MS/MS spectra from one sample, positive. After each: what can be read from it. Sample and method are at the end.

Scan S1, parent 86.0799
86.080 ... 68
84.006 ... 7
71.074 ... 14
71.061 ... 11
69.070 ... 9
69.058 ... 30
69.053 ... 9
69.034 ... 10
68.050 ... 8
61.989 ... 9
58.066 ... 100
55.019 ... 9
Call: Not annotated. RT = 16.0 min

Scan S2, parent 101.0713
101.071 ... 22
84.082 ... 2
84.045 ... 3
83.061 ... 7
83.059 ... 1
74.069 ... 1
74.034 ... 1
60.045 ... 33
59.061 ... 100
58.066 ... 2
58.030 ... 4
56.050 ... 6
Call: Precursor loses C2H2O to 59.061. Fragment formulas: 83.061 C4H7N2+, 60.045 C2H6NO+, 59.061 C2H7N2+, 58.030 C2H4NO+, 56.050 C3H6N+. Tentative composition C4H9N2O+. (p = 0.88). RT = 16.1 min

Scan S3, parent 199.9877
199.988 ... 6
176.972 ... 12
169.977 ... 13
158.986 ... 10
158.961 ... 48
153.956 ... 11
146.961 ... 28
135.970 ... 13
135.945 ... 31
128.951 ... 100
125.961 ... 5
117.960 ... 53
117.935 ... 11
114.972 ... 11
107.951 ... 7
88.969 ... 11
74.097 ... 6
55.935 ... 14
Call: Likely inorganic or metal-containing ion. (p = 0.80). RT = 16.3 min

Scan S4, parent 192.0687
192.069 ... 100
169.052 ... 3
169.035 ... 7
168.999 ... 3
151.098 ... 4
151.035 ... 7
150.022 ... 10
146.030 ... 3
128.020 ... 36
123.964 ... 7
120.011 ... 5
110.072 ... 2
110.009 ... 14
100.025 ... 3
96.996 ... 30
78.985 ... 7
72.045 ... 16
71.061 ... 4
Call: Precursor loses C3H6 to 150.022. Small ions: 72.045 C3H6NO+. RT = 16.1 min

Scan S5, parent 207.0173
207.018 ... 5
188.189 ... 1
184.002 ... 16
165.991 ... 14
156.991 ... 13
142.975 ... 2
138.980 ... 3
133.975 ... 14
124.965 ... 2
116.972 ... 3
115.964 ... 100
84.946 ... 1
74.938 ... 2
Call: Likely inorganic or metal-containing ion. (p = 0.80). RT = 16.2 min

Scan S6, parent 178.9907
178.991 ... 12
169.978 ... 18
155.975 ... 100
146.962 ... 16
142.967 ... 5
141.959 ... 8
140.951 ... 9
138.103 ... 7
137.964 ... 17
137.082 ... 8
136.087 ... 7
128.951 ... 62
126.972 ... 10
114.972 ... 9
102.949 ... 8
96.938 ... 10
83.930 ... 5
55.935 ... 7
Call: Likely inorganic or metal-containing ion. (p = 0.80). RT = 16.2 min

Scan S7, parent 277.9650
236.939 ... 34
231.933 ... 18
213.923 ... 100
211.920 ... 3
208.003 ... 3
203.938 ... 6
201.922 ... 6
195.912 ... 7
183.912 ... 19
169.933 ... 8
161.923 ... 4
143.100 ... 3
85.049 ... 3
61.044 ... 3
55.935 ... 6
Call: Likely inorganic or metal-containing ion. (p = 0.80). RT = 16.3 min

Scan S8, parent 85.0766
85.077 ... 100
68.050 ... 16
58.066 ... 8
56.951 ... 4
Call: Precursor loses NH3 to 68.050, HCN to 58.066. Main product ions: 68.050 C4H6N+, 58.066 C3H8N+. C4H9N2+; most likely C4H8N2 as [M+H]+. No structure assigned. (p = 0.78). RT = 16.2 min

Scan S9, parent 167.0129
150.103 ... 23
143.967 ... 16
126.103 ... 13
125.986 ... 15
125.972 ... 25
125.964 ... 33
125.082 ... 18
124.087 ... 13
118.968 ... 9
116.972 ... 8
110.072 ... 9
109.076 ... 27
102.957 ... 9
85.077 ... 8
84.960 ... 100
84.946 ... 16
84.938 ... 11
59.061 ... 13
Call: Likely inorganic or metal-containing ion. A better scan would help confirm this. (p = 0.78). RT = 16.1 min

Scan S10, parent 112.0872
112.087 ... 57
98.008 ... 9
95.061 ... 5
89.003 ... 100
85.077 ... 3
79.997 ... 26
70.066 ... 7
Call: Fragments: 95.061 C5H7N2+, 70.066 C4H8N+. C5H10N3+; most likely C5H9N3 as [M+H]+. No structure assigned. Much of the strong signal is not assigned to this ion. RT = 16.1 min

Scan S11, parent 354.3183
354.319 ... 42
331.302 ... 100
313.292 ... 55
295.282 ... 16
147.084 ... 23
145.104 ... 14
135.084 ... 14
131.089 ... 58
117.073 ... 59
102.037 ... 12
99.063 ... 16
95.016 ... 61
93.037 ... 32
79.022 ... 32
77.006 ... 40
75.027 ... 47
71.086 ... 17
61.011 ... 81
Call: Small ions: 71.086 C5H11+. RT = 16.3 min

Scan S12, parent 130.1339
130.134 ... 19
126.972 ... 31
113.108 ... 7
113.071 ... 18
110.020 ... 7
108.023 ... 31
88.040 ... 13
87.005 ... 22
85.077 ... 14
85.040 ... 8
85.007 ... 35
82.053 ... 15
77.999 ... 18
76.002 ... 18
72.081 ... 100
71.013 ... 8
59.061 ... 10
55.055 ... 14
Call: Precursor loses C2H7N to 85.077. Assigned ions: 85.077 C4H9N2+, 72.081 C4H10N+, 59.061 C2H7N2+, 55.055 C4H7+. C6H16N3+; most likely C6H15N3 as [M+H]+. No structure assigned. RT = 16.3 min

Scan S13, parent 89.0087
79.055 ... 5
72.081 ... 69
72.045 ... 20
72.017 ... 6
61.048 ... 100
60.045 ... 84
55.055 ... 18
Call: No confident match or formula. RT = 16.0 min

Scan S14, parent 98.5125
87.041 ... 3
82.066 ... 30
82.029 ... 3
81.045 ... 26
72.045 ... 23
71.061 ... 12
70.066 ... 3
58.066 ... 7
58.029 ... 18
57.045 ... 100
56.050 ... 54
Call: No confident match or formula. RT = 16.3 min

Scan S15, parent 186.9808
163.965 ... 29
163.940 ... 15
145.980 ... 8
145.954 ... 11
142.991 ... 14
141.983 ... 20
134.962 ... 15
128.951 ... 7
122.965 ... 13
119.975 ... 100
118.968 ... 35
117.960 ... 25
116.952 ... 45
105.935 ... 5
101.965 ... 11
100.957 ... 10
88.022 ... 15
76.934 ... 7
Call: Likely inorganic or metal-containing ion. (p = 0.80). RT = 16.3 min

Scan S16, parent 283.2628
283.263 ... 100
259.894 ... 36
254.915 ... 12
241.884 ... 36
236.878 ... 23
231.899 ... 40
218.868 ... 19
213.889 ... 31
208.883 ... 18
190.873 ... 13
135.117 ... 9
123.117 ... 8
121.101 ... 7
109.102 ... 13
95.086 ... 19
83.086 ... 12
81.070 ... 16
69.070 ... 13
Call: Tentative composition C18H35O2+. Much of the strong signal is not assigned to this ion. RT = 16.0 min

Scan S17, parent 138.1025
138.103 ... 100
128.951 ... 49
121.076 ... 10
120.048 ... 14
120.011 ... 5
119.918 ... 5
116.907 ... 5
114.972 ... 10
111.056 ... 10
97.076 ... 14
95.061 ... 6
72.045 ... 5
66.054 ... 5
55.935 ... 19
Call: Precursor loses NH3 to 121.076. Fragment formulas: 121.076 C7H9N2+, 97.076 C5H9N2+, 95.061 C5H7N2+. Composition C7H12N3+; not identified further. RT = 16.0 min

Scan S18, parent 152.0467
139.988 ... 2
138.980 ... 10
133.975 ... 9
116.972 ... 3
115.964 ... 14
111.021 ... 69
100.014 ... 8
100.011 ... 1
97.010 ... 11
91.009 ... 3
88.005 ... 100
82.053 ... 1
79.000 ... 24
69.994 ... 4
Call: Tentative composition C4H11NO3P+. This ion alone may not settle the call. Much of the strong signal is not assigned to this ion. RT = 16.1 min

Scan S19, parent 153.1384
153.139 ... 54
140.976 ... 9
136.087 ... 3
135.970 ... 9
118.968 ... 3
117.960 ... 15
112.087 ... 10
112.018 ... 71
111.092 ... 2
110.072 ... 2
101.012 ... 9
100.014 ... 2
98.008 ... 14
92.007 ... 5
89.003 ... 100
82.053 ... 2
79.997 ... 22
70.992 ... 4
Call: Tentative composition C9H17N2+. This ion alone may not settle the call. Much of the strong signal is not assigned to this ion. RT = 16.3 min

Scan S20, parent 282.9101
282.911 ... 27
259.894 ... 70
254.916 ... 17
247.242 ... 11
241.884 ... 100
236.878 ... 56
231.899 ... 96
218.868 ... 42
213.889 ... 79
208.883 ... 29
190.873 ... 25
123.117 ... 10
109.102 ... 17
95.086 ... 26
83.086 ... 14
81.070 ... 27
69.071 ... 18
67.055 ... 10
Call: Likely inorganic or metal-containing ion. (p = 0.80). RT = 16.2 min

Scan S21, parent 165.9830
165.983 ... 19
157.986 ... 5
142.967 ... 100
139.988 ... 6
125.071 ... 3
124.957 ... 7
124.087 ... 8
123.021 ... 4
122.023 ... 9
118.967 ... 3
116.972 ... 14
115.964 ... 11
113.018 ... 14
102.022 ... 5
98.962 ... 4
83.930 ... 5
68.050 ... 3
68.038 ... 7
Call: Likely inorganic or metal-containing ion. (p = 0.80). RT = 16.3 min

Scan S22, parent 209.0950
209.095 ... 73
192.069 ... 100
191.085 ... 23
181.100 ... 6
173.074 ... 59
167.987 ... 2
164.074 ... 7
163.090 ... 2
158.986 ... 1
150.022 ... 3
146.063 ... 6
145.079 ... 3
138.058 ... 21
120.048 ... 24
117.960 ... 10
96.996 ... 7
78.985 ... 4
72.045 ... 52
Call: Precursor loses NH3 to 192.069, H2O to 191.085, 2 H2O to 173.074. Tentative composition C7H17N2O3S+. This spectrum alone may not be enough to confirm it. (p = 0.82). RT = 16.0 min

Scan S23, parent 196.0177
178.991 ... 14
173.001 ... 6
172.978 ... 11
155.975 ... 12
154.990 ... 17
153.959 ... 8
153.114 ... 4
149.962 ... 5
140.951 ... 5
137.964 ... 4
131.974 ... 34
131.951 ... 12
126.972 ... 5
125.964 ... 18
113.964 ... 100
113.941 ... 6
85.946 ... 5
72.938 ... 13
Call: Likely inorganic or metal-containing ion. (p = 0.80). RT = 16.3 min

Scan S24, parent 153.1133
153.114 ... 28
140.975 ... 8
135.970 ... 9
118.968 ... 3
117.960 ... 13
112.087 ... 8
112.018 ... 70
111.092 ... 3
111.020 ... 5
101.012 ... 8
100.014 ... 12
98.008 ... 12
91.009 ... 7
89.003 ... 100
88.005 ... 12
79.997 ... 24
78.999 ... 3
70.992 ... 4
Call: Tentative composition C7H13N4+. Much of the strong signal is not assigned to this ion. RT = 16.1 min

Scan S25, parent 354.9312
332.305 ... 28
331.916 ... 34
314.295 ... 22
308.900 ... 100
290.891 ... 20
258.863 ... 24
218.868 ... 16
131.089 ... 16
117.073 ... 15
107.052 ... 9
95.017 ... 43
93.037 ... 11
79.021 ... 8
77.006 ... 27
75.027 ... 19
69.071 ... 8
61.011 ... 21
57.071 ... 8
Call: Small ions: 69.071 C5H9+, 57.071 C4H9+. RT = 16.3 min

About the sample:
Instrument: Q Exactive
Run type: blank
Method: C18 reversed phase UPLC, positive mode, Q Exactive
Study: Massive Cotton pos gutcontent faeces
